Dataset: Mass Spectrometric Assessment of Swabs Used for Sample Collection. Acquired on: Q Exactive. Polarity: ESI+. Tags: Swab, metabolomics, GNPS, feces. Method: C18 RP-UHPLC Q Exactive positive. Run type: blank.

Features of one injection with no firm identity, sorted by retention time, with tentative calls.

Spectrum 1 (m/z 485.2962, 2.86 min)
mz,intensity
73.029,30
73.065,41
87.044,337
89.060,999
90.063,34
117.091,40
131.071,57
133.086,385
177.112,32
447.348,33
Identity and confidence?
Composition C22H45O11+; not identified further.
Structure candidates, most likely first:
- undecaethylene glycol, OCCOCCOCCOCCOCCOCCOCCOCCOCCOCCOCCO as [M+H-H2O]+, p=0.30
- C=COCCOCCOCCOCCOCCOCCOCCOCCOCCOCCO as [M+H]+, p=0.20
- 1,4,7,10,13,16,19,22,25,28,31-undecaoxacyclotritriacontane, C1COCCOCCOCCOCCOCCOCCOCCOCCOCCOCCO1 as [M+H]+, p=0.05
- CCOCCOCCOCCOCCOCCOCCOCCOCCOCCC(=O)OC as [M+H]+, p=0.05
- other, p=0.40
Peak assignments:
- m/z 131.071 C6H11O3+
- m/z 117.091 C6H13O2+
- m/z 89.060 C4H9O2+
- m/z 87.044 C4H7O2+
- m/z 73.065 C4H9O+

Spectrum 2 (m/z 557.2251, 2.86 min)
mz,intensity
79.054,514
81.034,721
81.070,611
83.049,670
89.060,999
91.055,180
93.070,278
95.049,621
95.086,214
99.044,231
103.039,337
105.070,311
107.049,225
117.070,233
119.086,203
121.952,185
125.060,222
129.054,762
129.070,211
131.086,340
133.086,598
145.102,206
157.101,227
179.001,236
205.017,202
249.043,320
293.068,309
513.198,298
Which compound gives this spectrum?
Small ions: 157.101 C12H13+, 145.102 C11H13+, 131.086 C10H11+, 129.070 C10H9+, 125.060 C7H9O2+, 119.086 C9H11+, 117.070 C9H9+, 107.049 C7H7O+, 105.070 C8H9+, 103.039 C4H7O3+, 95.086 C7H11+, 95.049 C6H7O+, 93.070 C7H9+, 91.055 C7H7+, 89.060 C4H9O2+, 83.049 C5H7O+, 81.070 C6H9+, 81.034 C5H5O+, 79.054 C6H7+.

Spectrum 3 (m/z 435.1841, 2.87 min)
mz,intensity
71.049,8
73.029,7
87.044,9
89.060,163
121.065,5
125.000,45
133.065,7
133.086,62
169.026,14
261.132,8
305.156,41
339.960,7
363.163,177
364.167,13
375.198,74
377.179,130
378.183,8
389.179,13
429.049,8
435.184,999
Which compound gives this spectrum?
Ion formula probably C17H32NaO11+. This ion alone may not settle the call.
Peak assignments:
- m/z 435.184 C17H32NaO11+ precursor
- m/z 389.179 C16H30NaO9+ loss of CH2O2
- m/z 377.179 C15H30NaO9+ loss of C2H2O2
- m/z 363.163 C14H28NaO9+ loss of C3H4O2
- m/z 261.132 C10H22NaO6+
- m/z 89.060 C4H9O2+
- m/z 87.044 C4H7O2+
- m/z 73.029 C3H5O2+
- m/z 71.049 C4H7O+

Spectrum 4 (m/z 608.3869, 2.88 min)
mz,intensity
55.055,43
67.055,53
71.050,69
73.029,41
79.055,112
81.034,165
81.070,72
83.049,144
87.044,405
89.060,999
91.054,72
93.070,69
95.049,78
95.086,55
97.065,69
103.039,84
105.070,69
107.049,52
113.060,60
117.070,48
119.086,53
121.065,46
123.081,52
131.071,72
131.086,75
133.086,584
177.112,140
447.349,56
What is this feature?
Likely HO-PEG13-OH, OCCOCCOCCOCCOCCOCCOCCOCCOCCOCCOCCOCCOCCO (C26H54O14, [M+NH4]+).
Structure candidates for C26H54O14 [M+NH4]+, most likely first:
- HO-PEG13-OH, OCCOCCOCCOCCOCCOCCOCCOCCOCCOCCOCCOCCOCCO, p=0.85
- other, p=0.15
Peak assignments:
- m/z 131.086 C10H11+
- m/z 131.071 C6H11O3+
- m/z 123.081 C8H11O+
- m/z 121.065 C8H9O+
- m/z 119.086 C9H11+
- m/z 117.070 C9H9+
- m/z 113.060 C6H9O2+
- m/z 107.049 C7H7O+
- m/z 105.070 C8H9+
- m/z 103.039 C4H7O3+
- m/z 97.065 C6H9O+
- m/z 95.086 C7H11+
- m/z 95.049 C6H7O+
- m/z 93.070 C7H9+
- m/z 91.054 C7H7+
- m/z 89.060 C4H9O2+ (piece *CCOCCO)
- m/z 87.044 C4H7O2+
- m/z 83.049 C5H7O+
- m/z 81.070 C6H9+
- m/z 81.034 C5H5O+
- m/z 79.055 C6H7+
- m/z 73.029 C3H5O2+
- m/z 71.050 C4H7O+
- m/z 67.055 C5H7+
- m/z 55.055 C4H7+

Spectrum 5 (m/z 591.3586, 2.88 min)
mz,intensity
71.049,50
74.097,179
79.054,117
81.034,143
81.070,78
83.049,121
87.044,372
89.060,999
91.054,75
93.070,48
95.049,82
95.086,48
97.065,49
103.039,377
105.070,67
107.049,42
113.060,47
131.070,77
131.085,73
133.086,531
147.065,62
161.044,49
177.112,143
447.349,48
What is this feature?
Tentatively HO-PEG13-OH, OCCOCCOCCOCCOCCOCCOCCOCCOCCOCCOCCOCCOCCO or a related isomer (C26H54O14, [M+H]+).
Structure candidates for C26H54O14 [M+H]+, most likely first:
- HO-PEG13-OH, OCCOCCOCCOCCOCCOCCOCCOCCOCCOCCOCCOCCOCCO, p=0.18
- other, p=0.82
Peak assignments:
- m/z 161.044 C6H9O5+
- m/z 147.065 C6H11O4+
- m/z 131.085 C10H11+
- m/z 131.070 C6H11O3+
- m/z 113.060 C6H9O2+
- m/z 107.049 C7H7O+
- m/z 105.070 C8H9+
- m/z 103.039 C4H7O3+
- m/z 97.065 C6H9O+
- m/z 95.086 C7H11+
- m/z 95.049 C6H7O+
- m/z 93.070 C7H9+
- m/z 91.054 C7H7+
- m/z 89.060 C4H9O2+
- m/z 87.044 C4H7O2+
- m/z 83.049 C5H7O+
- m/z 81.070 C6H9+
- m/z 81.034 C5H5O+
- m/z 79.054 C6H7+
- m/z 71.049 C4H7O+

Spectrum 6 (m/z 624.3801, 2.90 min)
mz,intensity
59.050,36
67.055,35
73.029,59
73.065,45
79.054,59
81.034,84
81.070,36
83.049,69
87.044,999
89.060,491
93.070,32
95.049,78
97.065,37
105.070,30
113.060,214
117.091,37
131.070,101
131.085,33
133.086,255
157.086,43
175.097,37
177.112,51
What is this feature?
Ion formula probably C26H58NO15+. This ion alone may not settle the call.
Peak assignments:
- m/z 157.086 C8H13O3+
- m/z 131.070 C6H11O3+
- m/z 113.060 C6H9O2+
- m/z 95.049 C6H7O+
- m/z 89.060 C4H9O2+
- m/z 87.044 C4H7O2+
- m/z 83.049 C5H7O+
- m/z 81.034 C5H5O+
- m/z 79.054 C6H7+
- m/z 73.065 C4H9O+
- m/z 73.029 C3H5O2+

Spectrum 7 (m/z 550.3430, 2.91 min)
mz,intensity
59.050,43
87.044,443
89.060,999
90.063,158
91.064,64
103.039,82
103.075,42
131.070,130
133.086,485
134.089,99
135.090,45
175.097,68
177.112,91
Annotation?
Ion C23H52NO13+, likely [M+NH4]+ of C23H48O13; structure open.
Peak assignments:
- m/z 175.097 C8H15O4+
- m/z 131.070 C6H11O3+
- m/z 103.075 C5H11O2+
- m/z 103.039 C4H7O3+
- m/z 89.060 C4H9O2+
- m/z 87.044 C4H7O2+
- m/z 59.050 C3H7O+

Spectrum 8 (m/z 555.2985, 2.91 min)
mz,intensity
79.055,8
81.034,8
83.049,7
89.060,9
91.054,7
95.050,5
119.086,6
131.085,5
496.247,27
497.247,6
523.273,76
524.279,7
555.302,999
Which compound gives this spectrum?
Ion C23H48NaO13+, likely [M+Na]+ of C23H48O13; structure open. This ion alone may not settle the call.
Peak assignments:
- m/z 555.302 C23H48NaO13+ precursor
- m/z 523.273 C22H44NaO12+ loss of CH4O
- m/z 131.085 C10H11+
- m/z 119.086 C9H11+
- m/z 95.050 C6H7O+
- m/z 91.054 C7H7+
- m/z 89.060 C4H9O2+
- m/z 83.049 C5H7O+
- m/z 81.034 C5H5O+
- m/z 79.055 C6H7+

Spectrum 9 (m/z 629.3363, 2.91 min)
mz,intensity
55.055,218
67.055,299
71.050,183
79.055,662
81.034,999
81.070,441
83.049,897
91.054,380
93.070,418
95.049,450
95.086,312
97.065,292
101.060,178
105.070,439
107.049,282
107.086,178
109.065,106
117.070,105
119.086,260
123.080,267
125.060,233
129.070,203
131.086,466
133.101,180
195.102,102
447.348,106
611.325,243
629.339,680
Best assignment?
Precursor loses H2O to 611.325. Candidate ion formulas, none certain: C28H53O15+ (96% of fragment height). If right, neutral C28H52O15, [M+H]+. Under C28H53O15+: main product ions: 195.102 C11H15O3+, 131.086 C10H11+, 129.070 C10H9+, 125.060 C7H9O2+, 123.080 C8H11O+, 119.086 C9H11+, 117.070 C9H9+, 109.065 C7H9O+, 107.086 C8H11+, 107.049 C7H7O+, 105.070 C8H9+, 101.060 C5H9O2+, 97.065 C6H9O+, 95.086 C7H11+, 95.049 C6H7O+, 93.070 C7H9+, 91.054 C7H7+, 83.049 C5H7O+, 81.070 C6H9+, 81.034 C5H5O+, 79.055 C6H7+, 71.050 C4H7O+, 67.055 C5H7+, 55.055 C4H7+.

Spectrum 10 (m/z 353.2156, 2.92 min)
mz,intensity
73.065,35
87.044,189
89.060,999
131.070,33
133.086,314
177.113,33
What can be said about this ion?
Composition C16H33O8+; not identified further.
Structure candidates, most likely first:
- Octaethylene glycol, OCCOCCOCCOCCOCCOCCOCCOCCO as [M+H-H2O]+, p=0.40
- 1,4,7,10,13,16,19,22-octaoxacyclotetracosane, C1COCCOCCOCCOCCOCCOCCOCCO1 as [M+H]+, p=0.39
- other, p=0.21
Peak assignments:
- m/z 89.060 C4H9O2+
- m/z 87.044 C4H7O2+

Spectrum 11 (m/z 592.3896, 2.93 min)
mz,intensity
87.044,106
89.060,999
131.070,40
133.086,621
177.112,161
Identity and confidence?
Ion C26H58NO13+, likely [M+NH4]+ of C26H54O13; structure open. Class: Organooxygen compounds.
Structure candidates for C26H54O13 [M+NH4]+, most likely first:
- CCOCCOCCOCCOCCOCCOCCOCCOCCOCCOCCOCCOCCO, p=0.43
- OCCOCCOCCOCCOCCOCCCCOCCOCCOCCOCCOCCOCCO, p=0.05
- other, p=0.52
Peak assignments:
- m/z 131.070 C6H11O3+
- m/z 89.060 C4H9O2+
- m/z 87.044 C4H7O2+

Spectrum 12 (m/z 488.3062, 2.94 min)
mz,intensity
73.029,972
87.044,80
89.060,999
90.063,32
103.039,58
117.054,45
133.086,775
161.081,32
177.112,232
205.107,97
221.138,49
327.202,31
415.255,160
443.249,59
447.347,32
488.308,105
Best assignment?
Ion C21H46NO11+, likely [M+NH4]+ of C21H42O11; structure open.
Structure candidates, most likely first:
- CCOC(=O)CCOCCOCCOCCOCCOCCOCCOCCOCCO as [M+NH4]+, p=0.27
- OCCOCCOCCOCCOCCOCCOCCOCCOCCOCC1CO1 as [M+NH4]+, p=0.07
- NCOCCOCCOCCOCCOCCOCCOCCOCCOCCOCCO as [M+H]+, p=0.03
- O=CCCOCCOCCOCCOCCOCCOCCOCCOCCOCCO as [M+NH4]+ (in silico), p=0.03
- other, p=0.60
Peak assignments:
- m/z 488.308 C21H46NO11+ precursor
- m/z 443.249 C19H39O11+ loss of C2H7N
- m/z 415.255 C18H39O10+ loss of C3H7NO
- m/z 221.138 C10H21O5+
- m/z 205.107 C9H17O5+
- m/z 117.054 C5H9O3+
- m/z 103.039 C4H7O3+
- m/z 89.060 C4H9O2+
- m/z 87.044 C4H7O2+
- m/z 73.029 C3H5O2+

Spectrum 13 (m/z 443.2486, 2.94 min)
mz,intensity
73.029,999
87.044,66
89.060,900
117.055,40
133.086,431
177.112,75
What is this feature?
Ion C19H39O11+, likely [M+H]+ of C19H38O11; structure open.
Structure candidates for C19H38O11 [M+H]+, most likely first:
- O=COCCOCCOCCOCCOCCOCCOCCOCCOCCO (in silico), p=0.17
- O=C(O)CCOCCOCCOCCOCCOCCOCCOCCOCCO, p=0.05
- other, p=0.78
Peak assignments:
- m/z 89.060 C4H9O2+
- m/z 87.044 C4H7O2+
- m/z 73.029 C3H5O2+

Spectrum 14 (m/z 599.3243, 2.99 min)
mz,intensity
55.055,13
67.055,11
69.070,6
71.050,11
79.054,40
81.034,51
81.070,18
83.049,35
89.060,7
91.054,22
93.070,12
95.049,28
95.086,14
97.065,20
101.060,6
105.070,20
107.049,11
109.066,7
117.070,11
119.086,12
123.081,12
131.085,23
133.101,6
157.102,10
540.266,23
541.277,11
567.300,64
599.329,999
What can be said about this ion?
Ion C25H52NaO14+, likely [M+Na]+ of C25H52O14; structure open. This ion alone may not settle the call.
Peak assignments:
- m/z 599.329 C25H52NaO14+ precursor
- m/z 567.300 C24H48NaO13+ loss of CH4O
- m/z 157.102 C12H13+
- m/z 131.085 C10H11+
- m/z 123.081 C8H11O+
- m/z 119.086 C9H11+
- m/z 117.070 C9H9+
- m/z 109.066 C7H9O+
- m/z 107.049 C7H7O+
- m/z 105.070 C8H9+
- m/z 101.060 C5H9O2+
- m/z 97.065 C6H9O+
- m/z 95.086 C7H11+
- m/z 95.049 C6H7O+
- m/z 93.070 C7H9+
- m/z 91.054 C7H7+
- m/z 89.060 C4H9O2+
- m/z 83.049 C5H7O+
- m/z 81.070 C6H9+
- m/z 81.034 C5H5O+
- m/z 79.054 C6H7+
- m/z 71.050 C4H7O+
- m/z 69.070 C5H9+
- m/z 67.055 C5H7+
- m/z 55.055 C4H7+

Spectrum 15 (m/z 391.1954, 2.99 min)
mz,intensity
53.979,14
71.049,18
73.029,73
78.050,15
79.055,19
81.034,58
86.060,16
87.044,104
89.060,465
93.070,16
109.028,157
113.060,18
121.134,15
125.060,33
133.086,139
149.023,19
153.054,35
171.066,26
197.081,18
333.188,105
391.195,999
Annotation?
Small ions: 125.060 C7H9O2+, 109.028 C6H5O2+, 89.060 C4H9O2+, 87.044 C4H7O2+, 81.034 C5H5O+, 73.029 C3H5O2+. Candidate ion formulas, none certain: C18H31O9+ (82% of fragment height).

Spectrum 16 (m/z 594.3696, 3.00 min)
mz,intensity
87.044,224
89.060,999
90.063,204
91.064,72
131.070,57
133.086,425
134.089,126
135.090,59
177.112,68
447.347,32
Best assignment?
Ion C25H56NO14+, likely [M+NH4]+ of C25H52O14; structure open.
Peak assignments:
- m/z 131.070 C6H11O3+
- m/z 89.060 C4H9O2+
- m/z 87.044 C4H7O2+

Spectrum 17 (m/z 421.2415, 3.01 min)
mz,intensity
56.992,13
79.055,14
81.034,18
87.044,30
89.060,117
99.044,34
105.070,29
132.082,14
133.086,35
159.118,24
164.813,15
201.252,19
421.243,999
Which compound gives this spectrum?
Tentatively 3,6,9,12,15,18,21,24-octaoxahexacosan-1-ol, CCOCCOCCOCCOCCOCCOCCOCCOCCO (C18H38O9, [M+Na]+). This ion alone may not settle the call.
Peak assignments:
- m/z 421.243 C18H38NaO9+ precursor
- m/z 159.118 C12H15+
- m/z 105.070 C8H9+
- m/z 99.044 C5H7O2+
- m/z 89.060 C4H9O2+
- m/z 87.044 C4H7O2+
- m/z 81.034 C5H5O+
- m/z 79.055 C6H7+

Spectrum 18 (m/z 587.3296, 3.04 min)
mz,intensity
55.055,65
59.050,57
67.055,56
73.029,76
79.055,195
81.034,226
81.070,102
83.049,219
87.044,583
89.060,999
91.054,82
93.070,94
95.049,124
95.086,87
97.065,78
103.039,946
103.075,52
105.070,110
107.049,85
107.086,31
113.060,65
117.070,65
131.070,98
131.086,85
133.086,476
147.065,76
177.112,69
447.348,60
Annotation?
Ion C26H51O14+, likely [M+H]+ of C26H50O14; structure open.
Structure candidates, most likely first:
- CC(C)(C)OC(=O)COCCOCCOCCOCCOCCOCCOCCOCCOCCOCC(=O)O as [M+H]+, p=0.18
- O=C(CO)OCCOCCOCCOCCOCCOCCOCCOCCOCCOCCOCCOCCO as [M+H-H2O]+, p=0.04
- other, p=0.78
Peak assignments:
- m/z 147.065 C6H11O4+
- m/z 131.086 C10H11+
- m/z 131.070 C6H11O3+
- m/z 117.070 C9H9+
- m/z 113.060 C6H9O2+
- m/z 107.049 C7H7O+
- m/z 105.070 C8H9+
- m/z 103.075 C5H11O2+
- m/z 103.039 C4H7O3+
- m/z 97.065 C6H9O+
- m/z 95.086 C7H11+
- m/z 95.049 C6H7O+
- m/z 93.070 C7H9+
- m/z 91.054 C7H7+
- m/z 89.060 C4H9O2+
- m/z 87.044 C4H7O2+
- m/z 83.049 C5H7O+
- m/z 81.070 C6H9+
- m/z 81.034 C5H5O+
- m/z 79.055 C6H7+
- m/z 73.029 C3H5O2+
- m/z 67.055 C5H7+
- m/z 59.050 C3H7O+
- m/z 55.055 C4H7+

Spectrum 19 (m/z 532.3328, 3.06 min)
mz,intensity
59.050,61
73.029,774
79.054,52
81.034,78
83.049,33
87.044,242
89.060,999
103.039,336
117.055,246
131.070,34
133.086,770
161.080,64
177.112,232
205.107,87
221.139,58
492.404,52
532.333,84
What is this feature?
Ion formula probably C23H50NO12+.
Structure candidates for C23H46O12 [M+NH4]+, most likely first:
- CCOC(=O)CCOCCOCCOCCOCCOCCOCCOCCOCCOCCO, p=0.18
- OCCOCCOCCOCCOCCOCCOCCOCCOCCOCCOCC1CO1, p=0.17
- O=CCCOCCOCCOCCOCCOCCOCCOCCOCCOCCOCCO (in silico), p=0.04
- other, p=0.61
Peak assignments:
- m/z 532.333 C23H50NO12+ precursor
- m/z 221.139 C10H21O5+
- m/z 205.107 C9H17O5+
- m/z 161.080 C7H13O4+
- m/z 117.055 C5H9O3+
- m/z 103.039 C4H7O3+
- m/z 89.060 C4H9O2+
- m/z 87.044 C4H7O2+
- m/z 81.034 C5H5O+
- m/z 79.054 C6H7+
- m/z 73.029 C3H5O2+
- m/z 59.050 C3H7O+
